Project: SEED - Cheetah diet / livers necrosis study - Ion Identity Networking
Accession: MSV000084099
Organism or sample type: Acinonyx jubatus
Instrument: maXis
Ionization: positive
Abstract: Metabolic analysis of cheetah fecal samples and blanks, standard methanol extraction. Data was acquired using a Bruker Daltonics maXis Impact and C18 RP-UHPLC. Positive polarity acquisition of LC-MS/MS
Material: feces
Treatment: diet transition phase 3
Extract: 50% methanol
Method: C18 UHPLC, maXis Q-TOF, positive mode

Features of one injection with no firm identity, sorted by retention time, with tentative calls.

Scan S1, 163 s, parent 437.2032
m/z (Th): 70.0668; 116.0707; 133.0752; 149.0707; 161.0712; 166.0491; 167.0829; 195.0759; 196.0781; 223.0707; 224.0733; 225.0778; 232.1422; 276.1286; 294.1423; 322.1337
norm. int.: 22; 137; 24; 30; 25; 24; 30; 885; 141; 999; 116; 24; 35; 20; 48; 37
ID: Best ion formula, uncertain: C20H29N4O7+. (p = 0.58).
Peaks:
  294.1423: C14H20N3O4+
  223.0707: C10H11N2O4+
  195.0759: C9H11N2O3+
  116.0707: C5H10NO2+

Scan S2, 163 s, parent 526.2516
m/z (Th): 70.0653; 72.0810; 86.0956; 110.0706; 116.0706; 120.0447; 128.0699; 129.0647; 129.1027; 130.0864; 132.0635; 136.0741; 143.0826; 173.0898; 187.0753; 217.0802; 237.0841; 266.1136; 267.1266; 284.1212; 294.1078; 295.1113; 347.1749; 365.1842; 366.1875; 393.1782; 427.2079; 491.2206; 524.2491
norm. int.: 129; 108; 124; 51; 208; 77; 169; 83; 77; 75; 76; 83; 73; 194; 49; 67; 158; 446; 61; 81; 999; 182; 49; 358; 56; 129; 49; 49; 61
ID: Small ions: 130.0864 C6H12NO2+, 129.0647 C5H9N2O2+, 116.0706 C5H10NO2+, 110.0706 C5H8N3+, 86.0956 C5H12N+, 72.0810 C4H10N+, 70.0653 C4H8N+.

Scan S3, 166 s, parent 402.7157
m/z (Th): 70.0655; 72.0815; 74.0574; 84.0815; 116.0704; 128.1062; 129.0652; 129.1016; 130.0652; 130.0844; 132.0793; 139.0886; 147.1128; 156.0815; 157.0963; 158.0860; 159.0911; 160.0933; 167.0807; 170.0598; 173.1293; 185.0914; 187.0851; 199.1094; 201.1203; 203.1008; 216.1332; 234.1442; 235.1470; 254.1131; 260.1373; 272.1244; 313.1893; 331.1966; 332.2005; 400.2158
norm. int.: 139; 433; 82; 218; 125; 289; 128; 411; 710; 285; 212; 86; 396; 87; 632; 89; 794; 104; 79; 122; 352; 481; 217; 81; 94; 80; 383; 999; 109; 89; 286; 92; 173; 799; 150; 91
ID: Small ions: 159.0911 C10H11N2+, 130.0652 C9H8N+, 129.0652 C5H9N2O2+, 116.0704 C5H10NO2+, 70.0655 C4H8N+.

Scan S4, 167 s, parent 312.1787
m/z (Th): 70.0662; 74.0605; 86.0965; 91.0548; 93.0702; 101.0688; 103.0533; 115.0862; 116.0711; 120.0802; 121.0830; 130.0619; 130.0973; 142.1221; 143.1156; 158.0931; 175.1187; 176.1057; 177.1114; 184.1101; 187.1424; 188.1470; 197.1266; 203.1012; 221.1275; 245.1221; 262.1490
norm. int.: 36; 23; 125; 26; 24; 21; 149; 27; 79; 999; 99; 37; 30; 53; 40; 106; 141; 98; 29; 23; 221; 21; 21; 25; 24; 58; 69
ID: Candidate ion formulas, none certain: C16H26NO5+ 0.08. Small ions: 142.1221 C8H16NO+, 120.0802 C8H10N+, 103.0533 C8H7+, 86.0965 C5H12N+.

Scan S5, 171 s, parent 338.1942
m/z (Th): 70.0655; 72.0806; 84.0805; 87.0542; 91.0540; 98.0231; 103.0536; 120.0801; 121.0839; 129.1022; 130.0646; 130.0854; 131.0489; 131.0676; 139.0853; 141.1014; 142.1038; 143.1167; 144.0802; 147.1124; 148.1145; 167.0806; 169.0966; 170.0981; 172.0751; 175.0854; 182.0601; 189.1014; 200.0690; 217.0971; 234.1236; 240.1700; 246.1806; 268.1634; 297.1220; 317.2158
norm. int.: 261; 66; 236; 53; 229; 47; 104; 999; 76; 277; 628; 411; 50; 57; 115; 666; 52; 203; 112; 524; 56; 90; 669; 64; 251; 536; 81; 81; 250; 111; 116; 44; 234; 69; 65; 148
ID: Small ions: 147.1124 C6H15N2O2+, 144.0802 C10H10N+, 130.0646 C9H8N+, 129.1022 C6H13N2O+, 120.0801 C8H10N+, 103.0536 C8H7+, 91.0540 C7H7+, 87.0542 C3H7N2O+, 84.0805 C5H10N+, 72.0806 C4H10N+, 70.0655 C4H8N+.

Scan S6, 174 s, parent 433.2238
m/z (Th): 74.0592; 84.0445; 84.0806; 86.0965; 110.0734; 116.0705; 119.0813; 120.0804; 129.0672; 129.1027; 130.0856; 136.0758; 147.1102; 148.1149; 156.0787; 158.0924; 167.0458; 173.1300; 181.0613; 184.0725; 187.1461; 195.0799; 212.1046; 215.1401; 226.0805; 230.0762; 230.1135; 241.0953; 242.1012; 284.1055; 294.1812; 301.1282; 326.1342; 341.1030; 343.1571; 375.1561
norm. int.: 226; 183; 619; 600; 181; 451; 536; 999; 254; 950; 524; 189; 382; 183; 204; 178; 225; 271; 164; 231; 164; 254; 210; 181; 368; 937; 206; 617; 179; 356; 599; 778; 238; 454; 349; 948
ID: Small ions: 136.0758 C8H10NO+, 120.0804 C8H10N+, 119.0813 C4H11N2O2+, 116.0705 C5H10NO2+, 86.0965 C5H12N+, 84.0806 C5H10N+, 84.0445 C4H6NO+, 74.0592 C3H8NO+.

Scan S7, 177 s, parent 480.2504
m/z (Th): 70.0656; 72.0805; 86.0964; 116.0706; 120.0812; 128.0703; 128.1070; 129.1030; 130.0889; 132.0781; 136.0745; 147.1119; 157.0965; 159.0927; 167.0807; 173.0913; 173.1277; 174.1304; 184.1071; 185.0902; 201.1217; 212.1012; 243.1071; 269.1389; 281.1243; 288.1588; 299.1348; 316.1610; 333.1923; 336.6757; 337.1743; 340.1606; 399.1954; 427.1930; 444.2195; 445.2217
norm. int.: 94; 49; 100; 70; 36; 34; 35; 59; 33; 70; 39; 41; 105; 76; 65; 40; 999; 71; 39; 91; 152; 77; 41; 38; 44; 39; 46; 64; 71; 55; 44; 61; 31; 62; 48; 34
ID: Small ions: 157.0965 C7H13N2O2+, 116.0706 C5H10NO2+, 86.0964 C5H12N+, 70.0656 C4H8N+.

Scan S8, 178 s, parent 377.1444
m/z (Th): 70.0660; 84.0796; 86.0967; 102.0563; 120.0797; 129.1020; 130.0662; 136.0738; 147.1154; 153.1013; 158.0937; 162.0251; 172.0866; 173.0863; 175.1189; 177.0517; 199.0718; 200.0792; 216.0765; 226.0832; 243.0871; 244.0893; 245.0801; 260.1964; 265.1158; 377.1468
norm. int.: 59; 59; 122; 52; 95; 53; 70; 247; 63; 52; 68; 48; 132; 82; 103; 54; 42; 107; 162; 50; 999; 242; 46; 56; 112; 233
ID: Likely Riboflavin, Cc1cc2nc3c(=O)[nH]c(=O)nc-3n(CC(O)C(O)C(O)CO)c2cc1C (C17H20N4O6, [M+H]+). (p = 0.86).
Possible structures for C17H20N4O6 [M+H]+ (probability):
  Riboflavin, Cc1cc2nc3c(=O)[nH]c(=O)nc-3n(CC(O)C(O)C(O)CO)c2cc1C (0.86)
  none of these (0.14)
Peaks:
  377.1468: precursor
  243.0871: C12H11N4O2+ (*n1c2nc(=O)[nH]c(=O)c-2nc2cc(C)c(C)cc21)
  216.0765: C11H10N3O2+
  200.0792: C8H12N2O4+•
  175.1189: C6H15N4O2+
  172.0866: C10H10N3+
  153.1013: C8H13N2O+
  147.1154: C11H15+
  136.0738: C6H8N4+•
  129.1020: C6H13N2O+
  120.0797: C8H10N+
  86.0967: C5H12N+
  84.0796: C5H10N+

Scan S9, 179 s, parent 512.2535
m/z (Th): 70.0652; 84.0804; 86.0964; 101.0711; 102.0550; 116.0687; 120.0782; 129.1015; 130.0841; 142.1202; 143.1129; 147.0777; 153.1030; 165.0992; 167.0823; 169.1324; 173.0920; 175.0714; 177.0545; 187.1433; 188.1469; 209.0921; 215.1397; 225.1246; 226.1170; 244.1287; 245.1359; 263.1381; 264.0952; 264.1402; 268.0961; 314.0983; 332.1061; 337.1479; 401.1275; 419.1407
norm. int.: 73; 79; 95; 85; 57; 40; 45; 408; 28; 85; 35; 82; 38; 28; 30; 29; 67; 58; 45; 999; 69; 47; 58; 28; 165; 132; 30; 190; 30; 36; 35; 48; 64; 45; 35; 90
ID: Small ions: 102.0550 C4H8NO2+, 101.0711 C4H9N2O+, 86.0964 C5H12N+, 84.0804 C5H10N+, 70.0652 C4H8N+.

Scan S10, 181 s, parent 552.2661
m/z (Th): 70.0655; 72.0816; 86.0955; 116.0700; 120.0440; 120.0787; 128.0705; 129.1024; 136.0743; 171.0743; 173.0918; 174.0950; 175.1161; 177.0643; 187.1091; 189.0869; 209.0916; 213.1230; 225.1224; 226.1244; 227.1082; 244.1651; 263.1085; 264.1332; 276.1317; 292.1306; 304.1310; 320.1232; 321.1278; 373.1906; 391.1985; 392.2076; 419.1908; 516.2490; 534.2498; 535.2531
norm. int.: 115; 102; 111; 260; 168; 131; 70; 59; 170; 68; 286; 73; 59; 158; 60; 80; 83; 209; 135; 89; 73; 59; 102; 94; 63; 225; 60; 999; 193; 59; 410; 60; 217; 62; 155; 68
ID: Small ions: 129.1024 C6H13N2O+, 128.0705 C6H10NO2+, 116.0700 C5H10NO2+, 86.0955 C5H12N+, 70.0655 C4H8N+.

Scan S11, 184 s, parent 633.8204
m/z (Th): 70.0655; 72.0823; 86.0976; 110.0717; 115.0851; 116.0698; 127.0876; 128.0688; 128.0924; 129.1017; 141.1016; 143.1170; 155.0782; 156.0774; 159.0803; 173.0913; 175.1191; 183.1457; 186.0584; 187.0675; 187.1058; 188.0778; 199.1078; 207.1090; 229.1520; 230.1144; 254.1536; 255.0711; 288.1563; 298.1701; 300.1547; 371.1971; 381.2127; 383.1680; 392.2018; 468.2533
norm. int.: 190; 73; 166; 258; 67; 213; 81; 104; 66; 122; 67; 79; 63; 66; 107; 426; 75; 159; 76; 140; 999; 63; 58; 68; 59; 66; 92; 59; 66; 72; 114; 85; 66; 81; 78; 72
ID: Small ions: 173.0913 C7H13N2O3+, 141.1016 C7H13N2O+, 129.1017 C6H13N2O+, 116.0698 C5H10NO2+, 70.0655 C4H8N+.

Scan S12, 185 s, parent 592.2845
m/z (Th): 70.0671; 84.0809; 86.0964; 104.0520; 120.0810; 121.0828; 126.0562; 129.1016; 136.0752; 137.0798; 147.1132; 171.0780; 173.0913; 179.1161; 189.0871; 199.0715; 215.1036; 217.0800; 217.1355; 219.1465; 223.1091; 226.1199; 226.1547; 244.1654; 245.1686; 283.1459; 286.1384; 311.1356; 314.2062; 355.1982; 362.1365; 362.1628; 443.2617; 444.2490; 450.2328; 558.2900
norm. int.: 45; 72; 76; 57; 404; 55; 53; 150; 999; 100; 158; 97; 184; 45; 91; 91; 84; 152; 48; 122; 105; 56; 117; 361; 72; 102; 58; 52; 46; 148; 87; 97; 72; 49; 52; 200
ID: Small ions: 173.0913 C7H13N2O3+, 136.0752 C8H10NO+, 129.1016 C6H13N2O+, 120.0810 C8H10N+, 86.0964 C5H12N+, 84.0809 C5H10N+.

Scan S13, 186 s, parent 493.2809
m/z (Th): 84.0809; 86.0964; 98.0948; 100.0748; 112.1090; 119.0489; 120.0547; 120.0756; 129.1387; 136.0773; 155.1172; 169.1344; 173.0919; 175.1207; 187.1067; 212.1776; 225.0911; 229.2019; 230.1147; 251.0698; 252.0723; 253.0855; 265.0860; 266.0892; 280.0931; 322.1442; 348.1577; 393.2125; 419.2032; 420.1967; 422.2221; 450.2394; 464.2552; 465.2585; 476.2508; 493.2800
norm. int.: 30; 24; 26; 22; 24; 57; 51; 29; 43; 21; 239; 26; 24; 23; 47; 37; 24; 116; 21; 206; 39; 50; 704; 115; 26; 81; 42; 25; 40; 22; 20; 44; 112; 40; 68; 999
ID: Tentatively O=C1C2c3cc(ccc3OC2c2ccc(O)cc2)C2CC(O)=NCCCN1CCCCNCCCN2 or a related isomer (C28H36N4O4, [M+H]+). (p = 0.51).
Possible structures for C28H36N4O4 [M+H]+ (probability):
  O=C1C2c3cc(ccc3OC2c2ccc(O)cc2)C2CC(O)=NCCCN1CCCCNCCCN2 (0.35)
  O=C1CC2NCCCNCCCCN(CCCN1)C(=O)C=Cc1ccc(O)c(c1)Oc1ccc2cc1 (0.12)
  O=C1CC2NCCCNCCCCN(CCCN1)C(=O)C1c3c(cccc32)OC1c1ccc(O)cc1 (0.11)
  O=C1CC2NCCCCNCCCN(CCCN1)C(=O)C1c3cc2ccc3OC1c1ccc(O)cc1 (0.06)
  none of these (0.36)
Peaks:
  493.2800: precursor
  476.2508: C28H34N3O4+
  348.1577: C22H22NO3+
  265.0860: C17H13O3+
  253.0855: C16H13O3+
  251.0698: C16H11O3+
  229.2019: C11H25N4O+
  187.1067: C8H15N2O3+
  155.1172: C8H15N2O+
  129.1387: C7H17N2+
  120.0756: C3H10N3O2+
  120.0547: C6H6N3+
  119.0489: C8H7O+
  84.0809: C5H10N+

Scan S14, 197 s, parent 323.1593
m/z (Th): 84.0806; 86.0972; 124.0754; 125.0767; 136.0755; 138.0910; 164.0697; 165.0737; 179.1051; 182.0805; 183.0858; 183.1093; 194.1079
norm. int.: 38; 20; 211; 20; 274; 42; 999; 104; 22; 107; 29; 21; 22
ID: Best ion formula, uncertain: C16H23N2O5+. (p = 0.51).
Peaks:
  182.0805: C9H12NO3+
  164.0697: C9H10NO2+
  138.0910: C8H12NO+
  136.0755: C8H10NO+
  124.0754: C7H10NO+

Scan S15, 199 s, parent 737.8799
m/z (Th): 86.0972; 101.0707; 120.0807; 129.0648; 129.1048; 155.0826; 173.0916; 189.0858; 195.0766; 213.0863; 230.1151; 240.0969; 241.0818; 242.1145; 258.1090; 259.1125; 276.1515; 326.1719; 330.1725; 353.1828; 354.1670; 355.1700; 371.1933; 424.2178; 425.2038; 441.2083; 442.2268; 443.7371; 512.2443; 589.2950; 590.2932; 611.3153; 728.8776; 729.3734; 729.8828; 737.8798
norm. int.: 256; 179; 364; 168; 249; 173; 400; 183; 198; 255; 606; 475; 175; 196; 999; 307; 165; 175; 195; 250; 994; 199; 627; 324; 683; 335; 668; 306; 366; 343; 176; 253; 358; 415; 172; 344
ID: Small ions: 173.0916 C7H13N2O3+, 129.0648 C5H9N2O2+, 120.0807 C8H10N+, 101.0707 C4H9N2O+.

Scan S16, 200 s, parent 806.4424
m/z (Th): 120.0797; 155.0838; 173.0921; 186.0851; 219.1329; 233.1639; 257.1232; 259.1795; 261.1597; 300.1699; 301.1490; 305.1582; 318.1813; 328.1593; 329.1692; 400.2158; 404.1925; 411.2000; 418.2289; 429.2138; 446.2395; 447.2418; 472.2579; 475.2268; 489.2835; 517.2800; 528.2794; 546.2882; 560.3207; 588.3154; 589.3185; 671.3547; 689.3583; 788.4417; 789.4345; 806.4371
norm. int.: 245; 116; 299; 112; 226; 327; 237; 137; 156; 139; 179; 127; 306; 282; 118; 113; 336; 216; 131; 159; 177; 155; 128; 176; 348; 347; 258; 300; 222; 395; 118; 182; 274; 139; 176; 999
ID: Best ion formula, uncertain: C37H60N9O11+. (p = 0.71).
Peaks:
  806.4371: precursor
  789.4345: C37H59N9O10+•
  689.3583: C32H49N8O9+
  671.3547: C28H49N9O10+•
  300.1699: C17H22N3O2+
  261.1597: C15H21N2O2+
  259.1795: C16H23N2O+
  233.1639: C14H21N2O+
  219.1329: C9H19N2O4+
  173.0921: C7H13N2O3+
  120.0797: C8H10N+
